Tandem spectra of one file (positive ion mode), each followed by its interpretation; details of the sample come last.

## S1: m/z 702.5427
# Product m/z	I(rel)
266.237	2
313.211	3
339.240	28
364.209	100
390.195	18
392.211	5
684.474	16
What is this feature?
Ion formula probably C39H77NO7P+. This scan alone may not settle the call. Eluted at 1302 s.

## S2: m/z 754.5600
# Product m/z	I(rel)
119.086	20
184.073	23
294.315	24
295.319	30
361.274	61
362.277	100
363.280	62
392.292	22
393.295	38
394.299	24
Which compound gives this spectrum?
Small ions: 119.086 C9H11+. Eluted at 1308 s.

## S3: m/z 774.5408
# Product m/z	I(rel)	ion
120.966	19
164.008	27	C2H8NNaO4P+
184.073	100
185.077	14
307.299	11	C21H39O+
463.222	16	C23H37NaO6P+
611.541	5	C41H71O3+ (loss of C2H7NNaO4P)
633.522	35
731.499	47	C41H73NaO7P+ (loss of C2H5N)
774.539	5	C43H78NNaO7P+ precursor
Identity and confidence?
Ion formula probably C43H78NNaO7P+. Class: Glycerophospholipids. This scan alone may not settle the call. Eluted at 1308 s.

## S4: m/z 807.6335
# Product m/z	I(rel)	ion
146.982	11	C2H5NaO4P+
584.578	2
602.589	2
624.570	100
625.573	4
748.563	41	C42H80NNaO6P+ (loss of C3H9N)
807.636	4	C45H89N2NaO6P+ precursor
Which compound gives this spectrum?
Tentatively the lipid SM 40:2;O2 (C45H89N2O6P, [M+Na]+). Eluted at 1332 s.

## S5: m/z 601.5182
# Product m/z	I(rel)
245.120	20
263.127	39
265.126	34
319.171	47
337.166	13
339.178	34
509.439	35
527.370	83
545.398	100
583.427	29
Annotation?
Ion formula probably C39H69O4+. This scan alone may not settle the call. Some main peaks are unassigned, so the spectrum may be mixed. Eluted at 1343 s.

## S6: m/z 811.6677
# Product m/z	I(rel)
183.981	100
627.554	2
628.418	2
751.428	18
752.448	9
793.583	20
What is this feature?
Ion formula probably C47H92N2O6P+. This scan alone may not settle the call. Eluted at 1352 s.

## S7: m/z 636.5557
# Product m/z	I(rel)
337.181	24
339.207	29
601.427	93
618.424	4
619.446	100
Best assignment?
Ion formula probably C39H74NO5+. This scan alone may not settle the call. Some main peaks are unassigned, so the spectrum may be mixed. Eluted at 1353 s.

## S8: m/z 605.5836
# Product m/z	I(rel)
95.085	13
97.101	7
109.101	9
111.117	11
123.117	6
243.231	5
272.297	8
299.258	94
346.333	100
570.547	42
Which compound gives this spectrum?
Neutral losses: H2O + NH3 to 570.547. Small ions: 123.117 C9H15+, 111.117 C8H15+, 109.101 C8H13+, 97.101 C7H13+, 95.085 C7H11+. Eluted at 1354 s.

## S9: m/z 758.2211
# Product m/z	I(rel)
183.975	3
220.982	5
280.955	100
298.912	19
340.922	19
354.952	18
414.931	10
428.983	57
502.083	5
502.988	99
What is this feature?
Likely siloxane background ion. This scan alone may not settle the call. Eluted at 1355 s.

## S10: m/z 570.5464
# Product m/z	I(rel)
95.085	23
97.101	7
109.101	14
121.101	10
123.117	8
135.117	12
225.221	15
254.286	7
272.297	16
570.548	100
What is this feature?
Small ions: 135.117 C10H15+, 123.117 C9H15+, 121.101 C9H13+, 109.101 C8H13+, 97.101 C7H13+, 95.085 C7H11+. Eluted at 1357 s.

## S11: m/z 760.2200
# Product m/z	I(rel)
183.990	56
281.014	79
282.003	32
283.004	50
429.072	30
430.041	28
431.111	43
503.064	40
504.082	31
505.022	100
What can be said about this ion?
Likely siloxane background ion. This scan alone may not settle the call. Eluted at 1357 s.

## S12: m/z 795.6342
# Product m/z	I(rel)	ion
146.982	14	C2H5NaO4P+
572.577	3
590.589	3
612.570	100
613.575	9
736.562	38	C41H80NNaO6P+ (loss of C3H9N)
737.566	3
795.636	3	C44H89N2NaO6P+ precursor
Identity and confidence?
Likely formula C44H89N2O6P ([M+Na]+, ion C44H89N2NaO6P+). Class: Sphingolipids. Eluted at 1359 s.

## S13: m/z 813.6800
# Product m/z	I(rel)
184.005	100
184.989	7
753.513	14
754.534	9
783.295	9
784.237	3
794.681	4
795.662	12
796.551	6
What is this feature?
Ion formula probably C47H94N2O6P+. This scan alone may not settle the call. Some main peaks are unassigned, so the spectrum may be mixed. Eluted at 1359 s.

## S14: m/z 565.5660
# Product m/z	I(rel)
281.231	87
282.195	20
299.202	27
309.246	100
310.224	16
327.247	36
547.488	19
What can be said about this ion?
Composition C36H73N2O2+; not identified further. This scan alone may not settle the call. Some main peaks are unassigned, so the spectrum may be mixed. Eluted at 1367 s.

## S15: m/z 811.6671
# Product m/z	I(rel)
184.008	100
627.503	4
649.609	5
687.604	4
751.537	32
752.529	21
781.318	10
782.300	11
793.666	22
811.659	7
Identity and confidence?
Likely formula C47H91N2O6P ([M+H]+, ion C47H92N2O6P+). This scan alone may not settle the call. Eluted at 1372 s.

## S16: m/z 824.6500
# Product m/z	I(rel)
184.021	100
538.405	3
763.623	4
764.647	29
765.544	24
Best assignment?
Ion formula probably C48H91NO7P+. This scan alone may not settle the call. Some main peaks are unassigned, so the spectrum may be mixed. Eluted at 1374 s.

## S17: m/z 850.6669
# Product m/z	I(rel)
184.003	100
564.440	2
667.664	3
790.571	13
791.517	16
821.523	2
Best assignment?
Probably PC 42:3, C50H94NO8P, as [M+H-H2O]+. Eluted at 1381 s.

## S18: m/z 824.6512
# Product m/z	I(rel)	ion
184.044	100
198.112	5	C10H16NO3+
641.668	4
683.706	2
764.597	11	C45H83NO6P+ (loss of C3H8O)
765.587	60
795.006	5
795.699	4
806.676	4
Annotation?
Tentatively the lipid PC O-40:4 (C48H90NO7P, [M+H]+). Eluted at 1384 s.

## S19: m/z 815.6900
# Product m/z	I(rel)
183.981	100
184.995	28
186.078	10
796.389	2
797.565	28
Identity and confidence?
Ion formula probably C47H94N2O6P+. The selected precursor is its M+2 isotope peak. Eluted at 1386 s.

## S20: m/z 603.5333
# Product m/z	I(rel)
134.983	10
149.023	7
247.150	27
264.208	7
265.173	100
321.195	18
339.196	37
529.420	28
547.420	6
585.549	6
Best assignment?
Composition C39H71O4+; not identified further. This scan alone may not settle the call. Some main peaks are unassigned, so the spectrum may be mixed. Eluted at 1398 s.

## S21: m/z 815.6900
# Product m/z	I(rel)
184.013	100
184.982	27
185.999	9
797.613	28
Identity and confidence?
Tentatively the lipid SM 42:2;O2 (C47H93N2O6P, [M+H]+). The selected precursor is its M+2 isotope peak. Eluted at 1404 s.

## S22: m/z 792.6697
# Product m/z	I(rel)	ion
252.269	12	C17H34N+
264.269	100	C18H34N+
282.279	12	C18H36NO+
612.609	3
614.624	5	C42H80NO+ (loss of C6H10O6)
630.619	3
What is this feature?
Probably HexCer 42:2;O2, C48H91NO8, as [M+H-H2O]+. Eluted at 1406 s.

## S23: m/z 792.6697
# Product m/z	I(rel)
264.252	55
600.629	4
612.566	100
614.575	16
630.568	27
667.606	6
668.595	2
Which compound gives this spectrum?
Composition C48H90NO7+; not identified further. This scan alone may not settle the call. Eluted at 1406 s.

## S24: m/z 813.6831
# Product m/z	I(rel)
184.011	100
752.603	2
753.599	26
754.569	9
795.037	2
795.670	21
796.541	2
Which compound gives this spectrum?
Ion formula probably C47H94N2O6P+. This scan alone may not settle the call. Eluted at 1416 s.

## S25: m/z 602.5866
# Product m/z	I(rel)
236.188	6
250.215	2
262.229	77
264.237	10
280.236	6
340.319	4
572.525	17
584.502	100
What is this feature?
Composition C40H76NO2+; not identified further. This scan alone may not settle the call. Some main peaks are unassigned, so the spectrum may be mixed. Eluted at 1418 s.

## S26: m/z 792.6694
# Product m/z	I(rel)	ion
184.039	4
262.248	37
264.255	18
368.372	2
600.608	5	C41H78NO+ (loss of C7H12O6)
612.571	100	C41H74NO2+ (loss of C7H16O5)
614.606	18
630.599	27	C45H76N+ (loss of C3H14O7)
667.609	12
668.611	4
Which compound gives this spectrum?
Tentatively the lipid HexCer 42:2;O2 (C48H91NO8, [M+H-H2O]+). This scan alone may not settle the call. Eluted at 1419 s.

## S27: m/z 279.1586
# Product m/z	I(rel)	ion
149.023	100	C8H5O3+ (loss of C8H18O)
Which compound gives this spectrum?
Likely formula C16H22O4 ([M+H]+, ion C16H23O4+). Class: Benzene and substituted derivatives. Eluted at 1428 s.
Possible structures for C16H22O4 [M+H]+ (probability): Dibutyl phthalate, CCCCOC(=O)c1ccccc1C(=O)OCCCC 0.27; Diisobutyl phthalate, CC(C)COC(=O)c1ccccc1C(=O)OCC(C)C 0.06; Octyl hydrogen phthalate, CCCCCCCCOC(=O)c1ccccc1C(=O)O 0.05; other 0.62

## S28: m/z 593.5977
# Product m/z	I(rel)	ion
309.327	22	C20H41N2+
310.311	100	C20H40NO+
327.337	35	C20H43N2O+
Identity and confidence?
[M+H]+ of C38H76N2O2; probably CCCCCCCCCCCCCCCCCC(=O)NCCNC(=O)CCCCCCCCCCCCCCCCC or a near isomer. Class: Fatty Acyls. Eluted at 1434 s.
Possible structures for C38H76N2O2 [M+H]+ (probability): CCCCCCCCCCCCCCCCCC(=O)NCCNC(=O)CCCCCCCCCCCCCCCCC 0.75; other 0.25

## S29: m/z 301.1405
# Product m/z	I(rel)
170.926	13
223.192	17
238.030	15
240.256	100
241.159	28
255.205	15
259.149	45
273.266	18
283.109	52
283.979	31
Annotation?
Composition C16H22NaO4+; not identified further. This ion alone may not settle the call. Eluted at 1434 s.

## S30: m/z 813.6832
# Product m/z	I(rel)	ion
184.015	100	C7H7NO3P+
632.662	4
753.521	5
794.681	2
795.667	24
796.563	12
Identity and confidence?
Ion formula probably C47H94N2O6P+. This scan alone may not settle the call. Eluted at 1437 s.

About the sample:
Organism: Homo sapiens
Acquired on: LTQ Velos ETD
Study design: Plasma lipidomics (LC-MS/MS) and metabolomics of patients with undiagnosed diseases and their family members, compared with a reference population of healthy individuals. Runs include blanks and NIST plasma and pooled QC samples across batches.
Method: LC-MS/MS lipidomics, positive mode
Clinical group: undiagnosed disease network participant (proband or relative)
Material: blood plasma
Data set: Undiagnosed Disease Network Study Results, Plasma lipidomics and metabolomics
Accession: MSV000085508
